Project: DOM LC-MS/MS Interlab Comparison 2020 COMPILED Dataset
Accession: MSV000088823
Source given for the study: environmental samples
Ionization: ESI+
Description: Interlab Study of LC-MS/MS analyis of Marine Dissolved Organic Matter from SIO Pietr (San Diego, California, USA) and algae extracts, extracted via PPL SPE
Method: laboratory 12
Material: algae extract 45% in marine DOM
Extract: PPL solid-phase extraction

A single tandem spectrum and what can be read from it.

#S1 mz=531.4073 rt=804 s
+++, above 30% of base peak	57.0708 [C4H9+]	71.0863 [C5H11+]	105.0009 [C3H5O2S+]
++, 10-30%	69.0707 [C5H9+]	73.0292 [C3H5O2+]	81.0706 [C6H9+]	83.0863 [C6H11+]	85.1018 [C6H13+]	95.0861 [C7H11+]	97.0653 [C6H9O+]	97.1017 [C7H13+]	99.0446 [C5H7O2+]	107.0860 [C8H11+]	109.1015 [C8H13+]	111.0808 [C7H11O+]	113.0600 [C6H9O2+]	121.1015	123.0807	123.1171 [C9H15+]
+, below 10%	55.0551 [C4H7+]	89.0603	111.1171 [C8H15+]
Result: Tentative composition C30H59O5S+. A better scan would help confirm this.
Candidates for C30H58O5S [M+H]+, with the chance of each: Didodecyl 3,3'-sulphinylbispropionate, CCCCCCCCCCCCOC(=O)CC[S+]([O-])CCC(=O)OCCCCCCCCCCCC 18% | none of these 82%
